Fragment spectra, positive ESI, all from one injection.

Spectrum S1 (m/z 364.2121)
364.2133 999 precursor
332.1859 262 C19H26NO4+ (loss of CH4O)
124.1121 36 C8H14N+
346.1285 23
314.1762 22
346.2030 22
346.1665 18
311.1123 15
347.1227 11
329.1217 11
Assignment: C20H30NO5+; most likely C20H29NO5 as [M+H]+. No structure assigned. Retention 3.5 min.

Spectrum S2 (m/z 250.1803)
250.1805 999 precursor
91.0543 391 C7H7+ (loss of C8H17NO2)
158.1177 173 C8H16NO2+ (loss of C7H8)
123.0679 62
232.0958 44
232.1322 41
232.0602 26
190.0500 22
122.0965 21 C8H12N+ (loss of C7H12O2)
204.1004 20
Assignment: C15H24NO2+; most likely C15H24NO2 as [M]+. No structure assigned. Retention 3.7 min.
Possible structures (probability): C[N+](C)(CCCCCC(=O)O)Cc1ccccc1 as [M]+ (in silico), p=0.21; 8-(benzylamino)octanoic acid, O=C(O)CCCCCCCNCc1ccccc1 as [M+H]+, p=0.03; not listed, p=0.76

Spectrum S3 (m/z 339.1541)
339.1540 999 precursor
239.1368 933 C10H20N2NaO3+ (loss of C4H4O3)
139.1206 349 C6H16N2Na+
321.1431 223 C14H22N2NaO5+ (loss of H2O)
321.1030 109
322.1277 91
303.1273 81
307.1294 74
289.1177 72
293.1062 70
Assignment: Tentatively O=C(O)CCC(=O)NCCCCCCNC(=O)CCC(=O)O (C14H24N2O6, [M+Na]+). Retention 3.3 min.
Possible structures for C14H24N2O6 [M+Na]+ (probability): O=C(O)CCC(=O)NCCCCCCNC(=O)CCC(=O)O, p=0.67; not listed, p=0.33

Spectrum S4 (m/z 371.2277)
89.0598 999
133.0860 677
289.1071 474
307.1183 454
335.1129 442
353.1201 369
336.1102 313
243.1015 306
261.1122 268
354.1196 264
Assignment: Tentatively Octaethylene glycol, OCCOCCOCCOCCOCCOCCOCCOCCO (C16H34O9, [M+H]+). Some main peaks are unassigned, so the spectrum may be mixed. Retention 3.6 min.

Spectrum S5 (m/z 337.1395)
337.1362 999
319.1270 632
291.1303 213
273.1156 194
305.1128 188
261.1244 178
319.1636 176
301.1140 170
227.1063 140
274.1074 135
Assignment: Losses from the precursor: CH4O to 305.1128. Retention 3.6 min.

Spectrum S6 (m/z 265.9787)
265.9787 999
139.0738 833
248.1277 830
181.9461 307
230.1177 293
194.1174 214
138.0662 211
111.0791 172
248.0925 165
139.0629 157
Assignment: Unknown. Retention 3.5 min.

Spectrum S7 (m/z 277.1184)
277.1184 999 precursor
259.1078 328 C14H15N2O3+ (loss of H2O)
259.1440 105
122.0601 105 C7H8NO+ (loss of C7H9NO3)
231.1122 84 C13H15N2O2+ (loss of CH2O2)
214.0863 82 C13H12NO2+ (loss of CH5NO2)
245.1297 48
232.0958 40
124.0758 39 C7H10NO+ (loss of C7H7NO3)
188.1066 31 C12H14NO+ (loss of C2H3NO3)
Assignment: C14H17N2O4+; most likely C14H16N2O4 as [M+H]+. No structure assigned. Retention 3.5 min.

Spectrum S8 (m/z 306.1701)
306.1702 999 precursor
274.1442 151 C16H20NO3+ (loss of CH4O)
288.1598 113 C17H22NO3+ (loss of H2O)
96.0808 55 C6H10N+
256.1336 54 C16H18NO2+ (loss of CH6O2)
228.1384 44 C15H18NO+ (loss of C2H6O3)
260.1646 34 C16H22NO2+ (loss of CH2O2)
288.1256 22
288.0888 21
271.1179 21
Assignment: C17H24NO4+; most likely C17H23NO4 as [M+H]+. No structure assigned. Retention 3.5 min.

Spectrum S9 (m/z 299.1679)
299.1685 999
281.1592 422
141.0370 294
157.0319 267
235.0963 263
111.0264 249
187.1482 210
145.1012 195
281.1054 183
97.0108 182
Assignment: Unassigned. Retention 3.7 min.

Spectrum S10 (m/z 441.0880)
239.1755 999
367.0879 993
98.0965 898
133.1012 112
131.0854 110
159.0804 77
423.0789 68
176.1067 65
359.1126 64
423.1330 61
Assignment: Losses from the precursor: C2H2O3 to 367.0879. By mass alone: 133.1012 C10H13+, 131.0854 C10H11+, 98.0965 C6H12N+. Retention 3.4 min.

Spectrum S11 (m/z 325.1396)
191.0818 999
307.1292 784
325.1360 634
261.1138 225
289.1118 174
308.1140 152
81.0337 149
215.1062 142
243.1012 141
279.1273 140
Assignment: Ranked ion formulas (unconfirmed): C15H21N2O6+ (score 0.94, explains 56%). If right, neutral C15H20N2O6, [M+H]+. Assuming C15H21N2O6+: fragment formulas: 307.1292 C15H19N2O5+, 215.1062 C14H15O2+, 191.0818 C10H11N2O2+, 81.0337 C5H5O+. Losses from the precursor: NH3 to 308.1140, H2O to 307.1292. Retention 3.8 min.

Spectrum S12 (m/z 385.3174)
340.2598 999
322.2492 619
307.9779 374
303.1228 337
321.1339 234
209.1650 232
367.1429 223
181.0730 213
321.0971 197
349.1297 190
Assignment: Losses from the precursor: C2H7N to 340.2598. Retention 3.8 min.

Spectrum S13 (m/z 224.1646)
224.1645 999 precursor
123.1169 125 C9H15+ (loss of C4H7NO2)
81.0701 51 C6H9+ (loss of C7H13NO2)
164.1435 45 C11H18N+ (loss of C2H4O2)
206.0812 42
206.1179 42
178.1211 22
101.0598 22 C5H9O2+ (loss of C8H13N)
178.0853 19
164.0706 17
Assignment: Ion formula probably C13H22NO2+. Retention 3.4 min.

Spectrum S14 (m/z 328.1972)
117.0547 999 C5H9O3+
89.0598 282 C4H9O2+
133.0860 143 C6H13O3+ (loss of C7H17NO5)
311.1728 138
161.0811 70 C7H13O4+ (loss of C6H17NO4)
293.1024 70
177.1124 56 C8H17O4+ (loss of C5H13NO4)
103.0754 54 C5H11O2+
310.1319 53
311.1166 50
Assignment: Tentatively COC(=O)COCCOCCOCCOCCOCCO or a related isomer (C13H26O8, [M+NH4]+). Retention 3.8 min.
Possible structures for C13H26O8 [M+NH4]+ (probability): COC(=O)COCCOCCOCCOCCOCCO, p=0.24; not listed, p=0.76

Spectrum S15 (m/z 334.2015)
334.2011 999 precursor
299.1117 40
253.1072 35
281.1016 33
316.1912 31 C19H26NO3+ (loss of H2O)
316.1564 26
316.1206 24
190.1227 23 C12H16NO+ (loss of C7H12O3)
239.0920 22
232.1698 20 C15H22NO+ (loss of C4H6O3)
Assignment: Ion formula probably C19H28NO4+. Retention 3.5 min.

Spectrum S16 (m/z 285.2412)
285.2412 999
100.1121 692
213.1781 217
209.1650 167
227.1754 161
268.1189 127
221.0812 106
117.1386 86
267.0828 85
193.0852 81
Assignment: No confident match or formula. Retention 3.5 min.

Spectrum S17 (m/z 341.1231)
323.1178 999
277.1082 932
341.1218 787 precursor
231.1015 779 C14H15O3+ (loss of C2H6O5)
277.1438 744
305.1038 697
259.0967 639 C15H15O4+ (loss of CH6O4)
189.0909 602 C12H13O2+ (loss of C4H8O6)
323.2520 597
259.1329 595
Assignment: C16H21O8+; most likely C16H20O8 as [M+H]+. No structure assigned. Retention 3.8 min.

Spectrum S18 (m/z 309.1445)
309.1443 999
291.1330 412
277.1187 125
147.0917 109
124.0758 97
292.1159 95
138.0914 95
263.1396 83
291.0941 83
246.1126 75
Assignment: Ion formula probably C15H21N2O5+. Retention 3.4 min.

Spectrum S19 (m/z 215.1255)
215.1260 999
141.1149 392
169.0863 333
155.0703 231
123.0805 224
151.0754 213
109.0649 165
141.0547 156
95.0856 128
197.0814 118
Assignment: Composition C9H20NaO4+; not identified further. This ion alone may not settle the call. Retention 3.5 min.

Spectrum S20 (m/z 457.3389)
457.3387 999 precursor
100.1122 356 C6H14N+
196.1334 206 C11H18NO2+
209.1649 130 C12H21N2O+
343.3071 105 C18H39N4O2+ (loss of C5H6O3)
118.0862 98 C5H12NO2+
439.3293 73 C23H43N4O4+ (loss of H2O)
114.0552 72 C5H8NO2+
210.1485 58 C12H20NO2+
421.3182 49 C23H41N4O3+ (loss of 2 H2O)
Assignment: C23H45N4O5+; most likely C23H44N4O5 as [M+H]+. No structure assigned. A better scan would help confirm this. Retention 3.7 min.

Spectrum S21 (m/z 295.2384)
295.2381 999 precursor
138.0914 138 C8H12NO+ (loss of C9H19NO)
140.1071 82 C8H14NO+ (loss of C9H17NO)
277.2273 71 C17H29N2O+ (loss of H2O)
277.1164 56
278.2115 45 C17H28NO2+ (loss of NH3)
277.1539 41
189.0906 25
231.0999 24
203.1060 23
Assignment: Ion formula probably C17H31N2O2+. Retention 3.7 min.

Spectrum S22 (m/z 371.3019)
210.1489 999 C12H20NO2+ (loss of C7H19N3O)
354.2389 287
337.2123 250
182.1540 250 C11H20NO+ (loss of C8H19N3O2)
227.1755 227 C12H23N2O2+ (loss of C7H16N2O)
100.1121 220 C6H14N+
128.0706 184 C6H10NO2+
244.2021 175 C12H26N3O2+ (loss of C7H13NO)
371.3034 147 precursor
209.1649 125 C12H21N2O+ (loss of C7H18N2O2)
Assignment: C19H39N4O3+; most likely C19H38N4O3 as [M+H]+. No structure assigned. A better scan would help confirm this. Retention 3.4 min.

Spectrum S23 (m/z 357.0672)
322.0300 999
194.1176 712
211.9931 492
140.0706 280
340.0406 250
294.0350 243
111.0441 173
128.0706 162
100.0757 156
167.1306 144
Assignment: Ranked ion formulas (unconfirmed): C15H18ClN2O4S+ (score 0.53, explains 100%); C14H18N2O5PS+ (score 0.45, explains 100%). If right, neutral C15H17ClN2O4S, [M+H]+. Assuming C15H18ClN2O4S+: assigned ions: 340.0406 C15H15ClNO4S+, 322.0300 C15H13ClNO3S+, 294.0350 C14H13ClNO2S+, 211.9931 C9H7ClNOS+, 194.1176 C11H16NO2+, 140.0706 C7H10NO2+, 128.0706 C6H10NO2+, 111.0441 C6H7O2+, 100.0757 C5H10NO+. Losses from the precursor: NH3 to 340.0406, H2O + NH3 to 322.0300. Retention 3.5 min.

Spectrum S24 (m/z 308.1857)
308.1858 999 precursor
290.1751 80 C17H24NO3+ (loss of H2O)
290.1402 36
290.1034 34
262.1803 25 C16H24NO2+ (loss of CH2O2)
291.1338 24
272.1644 24 C17H22NO2+ (loss of 2 H2O)
264.1958 20 C16H26NO2+ (loss of CO2)
262.1049 20
152.0706 17 C8H10NO2+ (loss of C9H16O2)
Assignment: Ion formula probably C17H26NO4+. Retention 3.4 min.

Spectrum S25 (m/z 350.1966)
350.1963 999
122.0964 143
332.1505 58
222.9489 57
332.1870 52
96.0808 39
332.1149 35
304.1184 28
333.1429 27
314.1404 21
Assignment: Ion formula probably C19H28NO5+. A better scan would help confirm this. Retention 3.8 min.

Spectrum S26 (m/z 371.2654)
210.1488 999 C12H20NO2+ (loss of C6H15N3O2)
354.2387 396 C18H32N3O4+ (loss of NH3)
337.2122 331
371.2653 271 precursor
227.1754 237 C12H23N2O2+ (*CCCCCCNC(=O)CCCCC(N)=O)
182.1539 236 C11H20NO+ (loss of C7H15N3O3)
244.2020 194 C12H26N3O2+ (*NCCCCCCNC(=O)CCCCC(N)=O)
128.0706 183 C6H10NO2+ (*C(=O)CCCCC(N)=O)
100.1120 146 C6H14N+
209.1649 95 C12H21N2O+ (loss of C6H14N2O3)
Assignment: Likely N'-[6-[(6-amino-6-oxohexanoyl)amino]hexyl]hexanediamide, NC(=O)CCCCC(=O)NCCCCCCNC(=O)CCCCC(N)=O (C18H34N4O4, [M+H]+). Retention 3.4 min.
Possible structures for C18H34N4O4 [M+H]+ (probability): N'-[6-[(6-amino-6-oxohexanoyl)amino]hexyl]hexanediamide, NC(=O)CCCCC(=O)NCCCCCCNC(=O)CCCCC(N)=O, p=0.76; not listed, p=0.24

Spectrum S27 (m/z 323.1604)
323.1606 999 precursor
305.1484 365
305.1113 336
291.1337 171 C15H19N2O4+ (loss of CH4O)
277.1146 140
273.1235 129 C15H17N2O3+ (loss of CH6O2)
259.1043 113
287.1347 95
190.0863 84 C11H12NO2+ (loss of C5H11NO3)
231.0985 83 C9H15N2O5+ (loss of C7H8)
Assignment: Ion formula probably C16H23N2O5+. Retention 3.5 min.

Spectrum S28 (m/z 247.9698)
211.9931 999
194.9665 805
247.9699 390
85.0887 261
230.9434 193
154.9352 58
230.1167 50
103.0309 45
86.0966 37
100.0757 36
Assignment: Ranked ion formulas (unconfirmed): C9H8Cl2NOS+ (score 0.25, explains 34%). Losses from the precursor: NH3 to 230.9434, HCl to 211.9931. Retention 3.4 min.

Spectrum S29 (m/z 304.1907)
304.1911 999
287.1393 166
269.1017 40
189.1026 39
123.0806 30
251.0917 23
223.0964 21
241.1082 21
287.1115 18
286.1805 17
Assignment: Ion formula probably C18H26NO3+. Retention 3.6 min.

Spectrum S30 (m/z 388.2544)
89.0598 999 C4H9O2+
133.0860 678 C6H13O3+
371.2278 269 C16H35O9+ (loss of NH3)
177.1122 209 C8H17O4+
353.1235 56
335.1129 41
87.0442 41 C4H7O2+
307.1178 37
283.1751 33
Assignment: [M+NH4]+ of C16H34O9; probably Octaethylene glycol, OCCOCCOCCOCCOCCOCCOCCOCCO or a near isomer. Likely class: Organooxygen compounds. Retention 3.6 min.
Possible structures for C16H34O9 [M+NH4]+ (probability): Octaethylene glycol, OCCOCCOCCOCCOCCOCCOCCOCCO, p=0.48; not listed, p=0.52

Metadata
Source given for the study: environmental samples
Acquired on: Q Exactive
Setting: dark incubation experiment
Extract: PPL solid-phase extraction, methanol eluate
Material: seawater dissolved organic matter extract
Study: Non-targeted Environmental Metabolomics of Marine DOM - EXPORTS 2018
